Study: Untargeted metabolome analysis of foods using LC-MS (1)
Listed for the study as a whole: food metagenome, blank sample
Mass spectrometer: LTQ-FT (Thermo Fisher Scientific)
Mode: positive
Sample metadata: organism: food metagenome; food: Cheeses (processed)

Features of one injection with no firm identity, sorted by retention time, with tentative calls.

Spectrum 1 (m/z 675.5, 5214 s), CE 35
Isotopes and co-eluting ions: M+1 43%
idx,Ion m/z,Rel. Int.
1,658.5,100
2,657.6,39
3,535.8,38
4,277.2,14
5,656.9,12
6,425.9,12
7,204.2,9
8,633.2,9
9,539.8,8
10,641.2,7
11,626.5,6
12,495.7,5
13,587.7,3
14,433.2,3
Reads as inorganic or metal-containing ion. (p = 0.65)

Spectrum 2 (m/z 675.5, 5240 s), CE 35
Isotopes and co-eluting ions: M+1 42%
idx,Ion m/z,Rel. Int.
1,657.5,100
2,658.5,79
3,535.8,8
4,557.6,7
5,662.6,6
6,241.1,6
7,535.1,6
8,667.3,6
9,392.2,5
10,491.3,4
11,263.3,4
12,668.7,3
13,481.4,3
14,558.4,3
Reads as inorganic or metal-containing ion. (p = 0.65)

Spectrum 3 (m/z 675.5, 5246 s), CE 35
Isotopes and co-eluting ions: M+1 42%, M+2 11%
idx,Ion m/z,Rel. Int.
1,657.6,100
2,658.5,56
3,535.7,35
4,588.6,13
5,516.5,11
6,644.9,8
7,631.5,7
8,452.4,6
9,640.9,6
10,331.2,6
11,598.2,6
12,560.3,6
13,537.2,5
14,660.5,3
Reads as inorganic or metal-containing ion. (p = 0.65)

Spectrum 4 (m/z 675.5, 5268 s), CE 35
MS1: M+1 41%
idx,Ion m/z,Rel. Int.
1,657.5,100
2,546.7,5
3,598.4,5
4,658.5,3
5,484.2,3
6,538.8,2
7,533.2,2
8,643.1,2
Reads as inorganic or metal-containing ion. (p = 0.65)

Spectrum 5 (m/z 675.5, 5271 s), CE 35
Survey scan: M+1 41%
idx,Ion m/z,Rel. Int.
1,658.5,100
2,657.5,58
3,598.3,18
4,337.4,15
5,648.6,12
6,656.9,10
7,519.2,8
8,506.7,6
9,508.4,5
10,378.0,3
Reads as inorganic or metal-containing ion. (p = 0.65)

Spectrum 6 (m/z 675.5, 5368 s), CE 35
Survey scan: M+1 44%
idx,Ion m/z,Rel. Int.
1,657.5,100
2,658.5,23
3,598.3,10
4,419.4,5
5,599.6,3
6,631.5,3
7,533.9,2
Reads as inorganic or metal-containing ion. (p = 0.65)

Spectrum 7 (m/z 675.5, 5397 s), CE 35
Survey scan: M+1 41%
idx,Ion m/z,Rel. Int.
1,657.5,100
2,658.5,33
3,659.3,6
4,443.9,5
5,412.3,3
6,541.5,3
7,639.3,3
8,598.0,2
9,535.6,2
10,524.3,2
Reads as inorganic or metal-containing ion. (p = 0.65)

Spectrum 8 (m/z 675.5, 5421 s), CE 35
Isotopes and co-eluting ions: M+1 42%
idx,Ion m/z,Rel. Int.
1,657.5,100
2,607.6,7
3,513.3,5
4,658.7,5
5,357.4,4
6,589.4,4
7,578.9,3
Reads as inorganic or metal-containing ion. (p = 0.65)

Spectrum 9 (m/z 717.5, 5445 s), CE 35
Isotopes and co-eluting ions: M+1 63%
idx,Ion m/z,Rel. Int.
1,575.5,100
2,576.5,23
Ion formula probably C39H75NO8P+. The selected precursor is its M+1 isotope peak. (p = 0.87)

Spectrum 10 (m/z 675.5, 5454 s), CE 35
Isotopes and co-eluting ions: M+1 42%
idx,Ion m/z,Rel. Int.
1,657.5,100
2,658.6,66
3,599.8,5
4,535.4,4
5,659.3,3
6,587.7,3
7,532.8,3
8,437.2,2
Reads as inorganic or metal-containing ion. (p = 0.65)

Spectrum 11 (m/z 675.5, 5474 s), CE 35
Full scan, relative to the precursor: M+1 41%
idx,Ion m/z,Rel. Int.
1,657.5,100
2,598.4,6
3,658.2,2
Reads as inorganic or metal-containing ion. This scan alone may not settle the call. (p = 0.78)

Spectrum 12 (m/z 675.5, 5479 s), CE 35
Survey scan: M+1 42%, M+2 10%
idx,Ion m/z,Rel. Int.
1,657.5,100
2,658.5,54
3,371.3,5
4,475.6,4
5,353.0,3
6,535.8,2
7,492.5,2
Reads as inorganic or metal-containing ion. (p = 0.65)

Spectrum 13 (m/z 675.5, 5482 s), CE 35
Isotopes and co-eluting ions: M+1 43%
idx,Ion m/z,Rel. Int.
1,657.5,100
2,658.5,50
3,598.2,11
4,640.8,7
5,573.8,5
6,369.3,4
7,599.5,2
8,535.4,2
Reads as inorganic or metal-containing ion. This scan alone may not settle the call. (p = 0.78)

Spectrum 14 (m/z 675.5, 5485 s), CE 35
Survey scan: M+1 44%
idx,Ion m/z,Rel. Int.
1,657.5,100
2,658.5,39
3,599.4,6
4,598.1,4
Reads as inorganic or metal-containing ion. This scan alone may not settle the call. (p = 0.78)

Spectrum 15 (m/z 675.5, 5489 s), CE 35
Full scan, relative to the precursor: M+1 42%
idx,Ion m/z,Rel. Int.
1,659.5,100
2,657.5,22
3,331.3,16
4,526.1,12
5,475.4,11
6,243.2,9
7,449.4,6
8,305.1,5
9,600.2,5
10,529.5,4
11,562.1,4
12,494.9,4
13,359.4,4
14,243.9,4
Reads as inorganic or metal-containing ion. This scan alone may not settle the call. (p = 0.78)

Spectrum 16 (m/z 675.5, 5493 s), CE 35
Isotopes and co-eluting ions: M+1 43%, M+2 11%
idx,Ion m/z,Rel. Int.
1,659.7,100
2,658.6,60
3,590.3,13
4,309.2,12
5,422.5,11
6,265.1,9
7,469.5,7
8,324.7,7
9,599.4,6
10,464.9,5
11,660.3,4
Reads as inorganic or metal-containing ion. This scan alone may not settle the call. (p = 0.78)

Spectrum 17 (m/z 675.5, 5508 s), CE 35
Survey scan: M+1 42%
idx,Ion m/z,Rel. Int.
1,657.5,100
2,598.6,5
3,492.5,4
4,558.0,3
Reads as inorganic or metal-containing ion. (p = 0.65)

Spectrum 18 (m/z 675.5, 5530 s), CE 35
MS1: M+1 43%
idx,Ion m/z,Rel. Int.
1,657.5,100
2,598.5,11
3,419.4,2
Reads as inorganic or metal-containing ion. (p = 0.65)

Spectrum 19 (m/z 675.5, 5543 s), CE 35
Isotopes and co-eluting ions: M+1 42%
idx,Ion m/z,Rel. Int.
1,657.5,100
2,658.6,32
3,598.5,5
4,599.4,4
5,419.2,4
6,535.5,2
Reads as inorganic or metal-containing ion. (p = 0.65)

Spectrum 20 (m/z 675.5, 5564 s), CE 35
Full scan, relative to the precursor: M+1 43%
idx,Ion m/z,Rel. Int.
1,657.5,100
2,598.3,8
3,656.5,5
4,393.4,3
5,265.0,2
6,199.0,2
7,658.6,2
Reads as inorganic or metal-containing ion. (p = 0.65)

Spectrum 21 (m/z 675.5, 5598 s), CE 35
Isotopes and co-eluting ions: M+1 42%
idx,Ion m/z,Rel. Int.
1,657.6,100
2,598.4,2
Reads as inorganic or metal-containing ion. (p = 0.65)

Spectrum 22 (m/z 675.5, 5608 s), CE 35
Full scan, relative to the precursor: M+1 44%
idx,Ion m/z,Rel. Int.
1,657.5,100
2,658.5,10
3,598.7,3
Reads as inorganic or metal-containing ion. (p = 0.65)

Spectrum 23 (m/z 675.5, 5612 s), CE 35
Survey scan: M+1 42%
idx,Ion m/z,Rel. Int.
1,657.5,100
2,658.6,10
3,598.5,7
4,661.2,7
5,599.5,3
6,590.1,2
Reads as inorganic or metal-containing ion. (p = 0.65)

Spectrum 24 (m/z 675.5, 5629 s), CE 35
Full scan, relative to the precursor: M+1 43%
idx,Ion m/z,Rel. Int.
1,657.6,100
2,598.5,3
Reads as inorganic or metal-containing ion. (p = 0.65)

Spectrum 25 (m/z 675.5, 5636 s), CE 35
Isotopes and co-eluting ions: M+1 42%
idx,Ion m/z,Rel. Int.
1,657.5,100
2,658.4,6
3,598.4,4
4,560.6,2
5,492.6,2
Reads as inorganic or metal-containing ion. (p = 0.65)

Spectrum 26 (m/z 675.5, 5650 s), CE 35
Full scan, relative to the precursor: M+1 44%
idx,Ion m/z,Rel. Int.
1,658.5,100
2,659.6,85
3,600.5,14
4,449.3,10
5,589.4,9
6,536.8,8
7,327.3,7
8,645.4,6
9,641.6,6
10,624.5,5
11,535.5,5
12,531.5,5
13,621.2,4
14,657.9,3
Reads as inorganic or metal-containing ion. (p = 0.65)

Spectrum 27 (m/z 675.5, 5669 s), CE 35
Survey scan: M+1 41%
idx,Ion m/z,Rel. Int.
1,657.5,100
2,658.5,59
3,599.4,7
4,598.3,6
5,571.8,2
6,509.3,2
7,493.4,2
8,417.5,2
Reads as inorganic or metal-containing ion. This scan alone may not settle the call. (p = 0.78)

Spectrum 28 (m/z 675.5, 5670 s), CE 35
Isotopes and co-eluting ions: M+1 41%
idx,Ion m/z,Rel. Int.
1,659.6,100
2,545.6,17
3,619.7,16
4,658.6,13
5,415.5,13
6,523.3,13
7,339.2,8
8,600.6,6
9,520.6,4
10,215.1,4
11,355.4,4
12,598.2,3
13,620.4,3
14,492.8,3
Reads as inorganic or metal-containing ion. This scan alone may not settle the call. (p = 0.78)

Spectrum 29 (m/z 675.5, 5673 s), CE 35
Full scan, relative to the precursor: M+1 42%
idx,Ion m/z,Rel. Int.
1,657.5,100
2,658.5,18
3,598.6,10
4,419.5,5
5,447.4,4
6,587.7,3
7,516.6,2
Reads as inorganic or metal-containing ion. This scan alone may not settle the call. (p = 0.78)
